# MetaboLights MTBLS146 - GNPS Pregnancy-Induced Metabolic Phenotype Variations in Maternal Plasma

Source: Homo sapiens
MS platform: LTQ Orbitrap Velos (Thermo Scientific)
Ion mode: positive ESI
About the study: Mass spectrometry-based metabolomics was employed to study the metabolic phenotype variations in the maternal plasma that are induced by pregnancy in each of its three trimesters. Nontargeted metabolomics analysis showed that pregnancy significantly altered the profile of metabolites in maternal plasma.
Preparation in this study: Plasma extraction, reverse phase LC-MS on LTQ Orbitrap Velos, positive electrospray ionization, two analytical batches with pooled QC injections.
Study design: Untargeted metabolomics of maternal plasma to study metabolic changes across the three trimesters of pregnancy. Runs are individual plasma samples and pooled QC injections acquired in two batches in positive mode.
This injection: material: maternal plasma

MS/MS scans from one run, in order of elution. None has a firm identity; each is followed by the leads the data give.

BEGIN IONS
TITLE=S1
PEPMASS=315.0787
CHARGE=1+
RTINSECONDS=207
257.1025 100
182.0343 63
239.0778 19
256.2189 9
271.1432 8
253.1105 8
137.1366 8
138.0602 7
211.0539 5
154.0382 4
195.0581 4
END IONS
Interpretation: Ion formula probably C10H16N2NaO8+. A better scan would help confirm this. Some main peaks are unassigned, so the spectrum may be mixed.

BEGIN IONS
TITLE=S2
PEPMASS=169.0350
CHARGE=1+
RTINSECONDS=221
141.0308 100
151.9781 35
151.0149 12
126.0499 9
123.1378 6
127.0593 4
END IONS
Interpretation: Ion formula C5H5N4O3+; adduct and structure open. A better scan would help confirm this.

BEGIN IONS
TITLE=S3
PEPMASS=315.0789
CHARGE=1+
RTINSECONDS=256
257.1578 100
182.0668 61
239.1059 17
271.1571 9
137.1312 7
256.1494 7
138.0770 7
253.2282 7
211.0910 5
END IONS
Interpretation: Ion formula C10H16N2NaO8+; adduct and structure open. A better scan would help confirm this. Some main peaks are unassigned, so the spectrum may be mixed.

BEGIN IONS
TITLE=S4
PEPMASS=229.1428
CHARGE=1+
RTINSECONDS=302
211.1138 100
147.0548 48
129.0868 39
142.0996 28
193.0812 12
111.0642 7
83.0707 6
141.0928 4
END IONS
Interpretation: Ion formula probably C12H21O4+. A better scan would help confirm this. Some main peaks are unassigned, so the spectrum may be mixed.

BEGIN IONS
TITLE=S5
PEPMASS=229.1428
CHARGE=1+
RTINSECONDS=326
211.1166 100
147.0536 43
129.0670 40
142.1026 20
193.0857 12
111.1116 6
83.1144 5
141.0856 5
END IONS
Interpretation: Ion formula C12H21O4+; adduct and structure open. A better scan would help confirm this. Some main peaks are unassigned, so the spectrum may be mixed.

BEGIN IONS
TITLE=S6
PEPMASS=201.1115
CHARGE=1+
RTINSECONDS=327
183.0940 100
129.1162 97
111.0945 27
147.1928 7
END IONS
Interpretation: Ion formula probably C10H17O4+. A better scan would help confirm this. Some main peaks are unassigned, so the spectrum may be mixed.

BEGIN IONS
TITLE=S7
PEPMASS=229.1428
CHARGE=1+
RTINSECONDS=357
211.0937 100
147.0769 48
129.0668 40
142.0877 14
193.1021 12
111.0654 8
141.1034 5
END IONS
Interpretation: Ion formula probably C12H21O4+. A better scan would help confirm this. Some main peaks are unassigned, so the spectrum may be mixed.

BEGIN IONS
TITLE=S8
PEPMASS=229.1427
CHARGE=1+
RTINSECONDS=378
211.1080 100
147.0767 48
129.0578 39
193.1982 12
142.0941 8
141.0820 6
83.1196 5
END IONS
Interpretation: Ion formula probably C12H21O4+. A better scan would help confirm this. Some main peaks are unassigned, so the spectrum may be mixed.

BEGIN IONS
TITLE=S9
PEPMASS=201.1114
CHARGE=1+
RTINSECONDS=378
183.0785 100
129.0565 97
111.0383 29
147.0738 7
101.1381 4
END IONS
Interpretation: Ion formula probably C10H17O4+. A better scan would help confirm this. Some main peaks are unassigned, so the spectrum may be mixed.

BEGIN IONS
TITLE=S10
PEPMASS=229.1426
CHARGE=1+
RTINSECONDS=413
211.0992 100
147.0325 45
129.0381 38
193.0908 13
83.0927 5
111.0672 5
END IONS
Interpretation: Ion formula probably C12H21O4+. A better scan would help confirm this. Some main peaks are unassigned, so the spectrum may be mixed.

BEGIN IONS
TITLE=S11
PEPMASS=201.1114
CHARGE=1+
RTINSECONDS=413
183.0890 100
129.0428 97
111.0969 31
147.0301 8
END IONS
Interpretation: Ion formula probably C10H17O4+. A better scan would help confirm this. Some main peaks are unassigned, so the spectrum may be mixed.

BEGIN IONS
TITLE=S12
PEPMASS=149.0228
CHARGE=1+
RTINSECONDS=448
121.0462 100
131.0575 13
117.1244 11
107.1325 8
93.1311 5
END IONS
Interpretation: Ion formula probably C8H5O3+. A better scan would help confirm this. Some main peaks are unassigned, so the spectrum may be mixed.

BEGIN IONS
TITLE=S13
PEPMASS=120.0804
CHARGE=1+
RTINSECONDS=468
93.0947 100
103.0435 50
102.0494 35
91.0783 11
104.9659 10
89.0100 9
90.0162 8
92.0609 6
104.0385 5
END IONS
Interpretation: Ion formula probably C8H10N+. A better scan would help confirm this. Some main peaks are unassigned, so the spectrum may be mixed.

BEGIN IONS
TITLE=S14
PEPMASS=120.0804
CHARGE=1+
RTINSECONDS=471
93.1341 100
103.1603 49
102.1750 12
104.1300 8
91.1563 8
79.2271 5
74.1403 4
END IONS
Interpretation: Ion formula probably C8H10N+. Some main peaks are unassigned, so the spectrum may be mixed.

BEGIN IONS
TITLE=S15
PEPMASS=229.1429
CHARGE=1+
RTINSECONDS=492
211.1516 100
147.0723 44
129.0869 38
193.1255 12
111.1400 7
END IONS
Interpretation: Ion formula probably C12H21O4+. A better scan would help confirm this. Some main peaks are unassigned, so the spectrum may be mixed.

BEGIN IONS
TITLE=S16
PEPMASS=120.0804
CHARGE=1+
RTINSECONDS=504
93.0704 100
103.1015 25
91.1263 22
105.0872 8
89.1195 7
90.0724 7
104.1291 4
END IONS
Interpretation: Ion formula probably C8H10N+.
Peak formulas, by exact mass: 93.0704 C7H9+ loss of HCN

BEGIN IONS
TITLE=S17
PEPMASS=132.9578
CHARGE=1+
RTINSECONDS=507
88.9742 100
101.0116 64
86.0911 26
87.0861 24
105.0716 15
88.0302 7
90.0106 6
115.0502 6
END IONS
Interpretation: Likely inorganic or metal-containing ion. A better scan would help confirm this.

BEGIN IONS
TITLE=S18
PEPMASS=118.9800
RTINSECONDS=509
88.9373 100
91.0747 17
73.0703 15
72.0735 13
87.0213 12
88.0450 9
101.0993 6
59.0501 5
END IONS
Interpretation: Likely inorganic or metal-containing ion. A better scan would help confirm this.

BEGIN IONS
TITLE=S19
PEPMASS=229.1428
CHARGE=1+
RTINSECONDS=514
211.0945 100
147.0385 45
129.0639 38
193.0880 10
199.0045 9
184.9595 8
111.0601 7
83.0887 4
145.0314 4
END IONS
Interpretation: Ion formula probably C12H21O4+. A better scan would help confirm this. Some main peaks are unassigned, so the spectrum may be mixed.
